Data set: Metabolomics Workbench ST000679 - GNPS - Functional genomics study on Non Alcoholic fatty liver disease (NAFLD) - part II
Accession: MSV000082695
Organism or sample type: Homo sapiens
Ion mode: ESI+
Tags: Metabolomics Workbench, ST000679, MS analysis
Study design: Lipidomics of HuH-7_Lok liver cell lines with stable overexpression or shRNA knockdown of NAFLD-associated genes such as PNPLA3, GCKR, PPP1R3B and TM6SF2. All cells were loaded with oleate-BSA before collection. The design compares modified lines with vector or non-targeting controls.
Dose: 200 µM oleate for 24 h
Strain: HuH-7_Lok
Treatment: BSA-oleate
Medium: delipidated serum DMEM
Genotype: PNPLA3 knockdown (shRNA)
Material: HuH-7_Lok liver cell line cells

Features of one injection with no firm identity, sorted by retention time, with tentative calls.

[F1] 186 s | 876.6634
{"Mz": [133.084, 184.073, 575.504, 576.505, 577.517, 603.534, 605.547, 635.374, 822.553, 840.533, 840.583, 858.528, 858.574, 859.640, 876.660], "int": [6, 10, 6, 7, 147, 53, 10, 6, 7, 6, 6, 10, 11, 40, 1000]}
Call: Ion formula probably C44H94NO15+. This spectrum alone may not be enough to confirm it.

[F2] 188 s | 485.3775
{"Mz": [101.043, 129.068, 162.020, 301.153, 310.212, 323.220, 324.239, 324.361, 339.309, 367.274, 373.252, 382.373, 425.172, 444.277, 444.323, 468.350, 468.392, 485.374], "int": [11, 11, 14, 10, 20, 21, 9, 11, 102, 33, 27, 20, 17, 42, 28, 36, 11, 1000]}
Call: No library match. Formula: undetermined. Losses from the precursor: NH3 to 468.350.

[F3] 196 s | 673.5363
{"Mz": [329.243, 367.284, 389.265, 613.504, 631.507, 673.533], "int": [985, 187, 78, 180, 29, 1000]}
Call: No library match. Candidate ion formulas, none certain: C37H73N2O8+ 0.24.

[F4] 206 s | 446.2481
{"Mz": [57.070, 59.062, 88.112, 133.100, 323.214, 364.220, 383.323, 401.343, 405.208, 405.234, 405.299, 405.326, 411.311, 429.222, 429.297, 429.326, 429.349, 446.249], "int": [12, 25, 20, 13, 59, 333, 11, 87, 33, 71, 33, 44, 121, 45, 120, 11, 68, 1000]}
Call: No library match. Formula: undetermined. Losses from the precursor: NH3 to 429.222. Fragments with one fitting formula: 88.112 C5H14N+.

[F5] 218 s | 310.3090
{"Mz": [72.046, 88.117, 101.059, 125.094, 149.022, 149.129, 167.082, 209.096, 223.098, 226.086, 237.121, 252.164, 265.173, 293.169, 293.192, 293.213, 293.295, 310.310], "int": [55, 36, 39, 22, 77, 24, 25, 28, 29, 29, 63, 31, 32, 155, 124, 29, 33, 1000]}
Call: Ion formula probably C20H40NO+. This scan alone may not settle the call.

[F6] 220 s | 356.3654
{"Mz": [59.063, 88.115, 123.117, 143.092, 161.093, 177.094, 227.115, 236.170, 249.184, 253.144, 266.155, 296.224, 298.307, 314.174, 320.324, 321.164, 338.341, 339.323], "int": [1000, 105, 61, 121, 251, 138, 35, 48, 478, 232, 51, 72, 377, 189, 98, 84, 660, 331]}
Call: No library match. Formula: undetermined. Fragments with one fitting formula: 143.092 C5H11N4O+, 123.117 C9H15+.

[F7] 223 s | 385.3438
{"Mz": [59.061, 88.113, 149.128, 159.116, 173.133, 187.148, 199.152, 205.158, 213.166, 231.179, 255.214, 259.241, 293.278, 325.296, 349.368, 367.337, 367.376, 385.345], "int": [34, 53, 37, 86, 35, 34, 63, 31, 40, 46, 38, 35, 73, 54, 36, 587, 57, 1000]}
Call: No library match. Formula: undetermined. Fragments with one fitting formula: 173.133 C13H17+, 149.128 C6H17N2O2+.

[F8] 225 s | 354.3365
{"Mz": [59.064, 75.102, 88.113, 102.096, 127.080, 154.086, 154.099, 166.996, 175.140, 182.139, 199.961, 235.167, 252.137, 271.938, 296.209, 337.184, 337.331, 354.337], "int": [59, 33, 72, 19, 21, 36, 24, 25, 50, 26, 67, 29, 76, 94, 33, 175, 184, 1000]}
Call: Ion formula probably C22H44NO2+.

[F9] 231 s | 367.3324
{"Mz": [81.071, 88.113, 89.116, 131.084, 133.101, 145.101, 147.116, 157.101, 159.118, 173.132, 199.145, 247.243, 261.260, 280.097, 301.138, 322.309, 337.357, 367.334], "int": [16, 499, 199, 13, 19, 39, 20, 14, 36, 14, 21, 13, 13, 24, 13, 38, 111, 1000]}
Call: Ion formula probably C22H43N2O2+. This spectrum alone may not be enough to confirm it. (p = 0.53).
Peak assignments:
m/z 367.334 C22H43N2O2+ (precursor)
m/z 322.309 C21H40NO+ (loss of CH3NO)
m/z 199.145 C10H19N2O2+
m/z 147.116 C11H15+
m/z 145.101 C11H13+
m/z 88.113 C5H14N+

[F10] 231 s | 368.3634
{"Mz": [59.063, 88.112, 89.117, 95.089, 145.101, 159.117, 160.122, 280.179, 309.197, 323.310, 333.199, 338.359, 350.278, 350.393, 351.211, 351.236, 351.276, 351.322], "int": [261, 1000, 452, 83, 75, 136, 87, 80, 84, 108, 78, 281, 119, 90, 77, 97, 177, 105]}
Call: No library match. Formula: undetermined. Fragments with one fitting formula: 159.117 C12H15+, 145.101 C11H13+, 88.112 C5H14N+.

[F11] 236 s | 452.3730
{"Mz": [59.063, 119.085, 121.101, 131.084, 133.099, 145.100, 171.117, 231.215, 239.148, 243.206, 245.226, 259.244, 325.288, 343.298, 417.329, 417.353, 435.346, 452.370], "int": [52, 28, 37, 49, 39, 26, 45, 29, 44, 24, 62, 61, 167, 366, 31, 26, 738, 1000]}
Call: A weak lead: MG 24:4, C27H46O4, [M+NH4]+. (p = 0.63).
Peak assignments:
m/z 452.370 C27H50NO4+ (precursor)
m/z 435.346 C27H47O4+ (loss of NH3)
m/z 343.298 C24H39O+
m/z 325.288 C24H37+
m/z 245.226 C18H29+
m/z 171.117 C13H15+
m/z 121.101 C9H13+

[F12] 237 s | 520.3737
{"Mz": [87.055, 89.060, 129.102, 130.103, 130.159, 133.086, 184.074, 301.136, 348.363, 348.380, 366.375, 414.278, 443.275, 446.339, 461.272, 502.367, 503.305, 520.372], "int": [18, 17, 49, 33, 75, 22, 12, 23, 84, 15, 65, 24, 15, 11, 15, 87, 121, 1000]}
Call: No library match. Formula: undetermined. Fragments with one fitting formula: 133.086 C6H13O3+, 130.159 C8H20N+, 89.060 C4H9O2+, 87.055 C3H7N2O+. Often a marker: 133.086 (polyethylene glycol unit); isomers are possible.

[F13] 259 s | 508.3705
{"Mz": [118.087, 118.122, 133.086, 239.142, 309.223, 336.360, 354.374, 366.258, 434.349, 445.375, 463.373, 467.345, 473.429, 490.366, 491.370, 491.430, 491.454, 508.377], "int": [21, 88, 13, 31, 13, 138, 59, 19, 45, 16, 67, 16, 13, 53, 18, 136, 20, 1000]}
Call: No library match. Formula: undetermined. Fragments with one fitting formula: 118.122 C6H16NO+, 118.087 C5H12NO2+.

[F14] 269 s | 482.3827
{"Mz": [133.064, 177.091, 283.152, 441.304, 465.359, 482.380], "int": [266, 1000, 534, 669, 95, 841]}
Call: Ion formula probably C28H52NO5+. (p = 0.64).
Peak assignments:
m/z 482.380 C28H52NO5+ (precursor)
m/z 465.359 C28H49O5+ (loss of NH3)
m/z 283.152 C15H23O5+
m/z 177.091 C11H13O2+
m/z 133.064 C9H9O+

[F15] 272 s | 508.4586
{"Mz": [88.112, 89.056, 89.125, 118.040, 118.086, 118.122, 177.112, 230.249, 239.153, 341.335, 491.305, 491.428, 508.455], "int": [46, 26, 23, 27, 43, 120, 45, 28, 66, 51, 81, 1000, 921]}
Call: Tentatively 2-[2-[2-[2-(2-octadecoxyethoxy)ethoxy]ethoxy]ethoxy]ethanol, CCCCCCCCCCCCCCCCCCOCCOCCOCCOCCOCCO or a related isomer (C28H58O6, [M+NH4]+). (p = 0.53).
Peak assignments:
m/z 508.455 C28H62NO6+ (precursor)
m/z 491.428 C28H59O6+ (loss of NH3)
Possible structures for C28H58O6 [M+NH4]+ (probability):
2-[2-[2-[2-(2-octadecoxyethoxy)ethoxy]ethoxy]ethoxy]ethanol, CCCCCCCCCCCCCCCCCCOCCOCCOCCOCCOCCO, p=53%
CC(C)CCCCCCCCCCCCCCCOCCOCCOCCOCCOCCO, p=3%
other, p=44%
